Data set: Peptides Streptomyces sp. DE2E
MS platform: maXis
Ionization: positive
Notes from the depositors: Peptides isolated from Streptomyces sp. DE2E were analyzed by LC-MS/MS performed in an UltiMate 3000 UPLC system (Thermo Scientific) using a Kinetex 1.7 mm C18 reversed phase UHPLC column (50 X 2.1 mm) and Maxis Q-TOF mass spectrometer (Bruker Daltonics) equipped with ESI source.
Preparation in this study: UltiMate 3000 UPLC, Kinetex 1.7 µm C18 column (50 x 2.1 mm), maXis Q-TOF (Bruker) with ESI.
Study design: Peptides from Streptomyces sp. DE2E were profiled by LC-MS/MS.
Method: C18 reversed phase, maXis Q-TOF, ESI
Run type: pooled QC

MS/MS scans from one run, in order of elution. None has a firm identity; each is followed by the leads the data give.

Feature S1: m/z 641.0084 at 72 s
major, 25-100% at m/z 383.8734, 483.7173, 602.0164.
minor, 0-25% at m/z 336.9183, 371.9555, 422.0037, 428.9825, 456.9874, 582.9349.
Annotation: Reads as inorganic or metal-containing ion. (p = 0.65)

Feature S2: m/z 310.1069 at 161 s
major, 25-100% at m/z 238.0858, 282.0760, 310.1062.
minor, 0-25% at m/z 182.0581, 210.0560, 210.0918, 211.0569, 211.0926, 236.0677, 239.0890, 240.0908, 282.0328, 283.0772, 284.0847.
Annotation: Best ion formula, uncertain: C18H16NO4+. (p = 0.58).
Annotated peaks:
- 210.0918: C14H12NO+
- 238.0858: C15H12NO2+ loss of C3H4O2
- 282.0760: C16H12NO4+ loss of C2H4
- 310.1062: C18H16NO4+ (precursor)

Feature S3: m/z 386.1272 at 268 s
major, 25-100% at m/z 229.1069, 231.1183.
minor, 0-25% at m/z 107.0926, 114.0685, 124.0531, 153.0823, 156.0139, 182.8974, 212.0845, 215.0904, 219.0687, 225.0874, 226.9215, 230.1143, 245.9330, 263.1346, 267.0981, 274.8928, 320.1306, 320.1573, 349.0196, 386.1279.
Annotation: C18H20N5O3S+; most likely C18H19N5O3S as [M+H]+. No structure assigned.
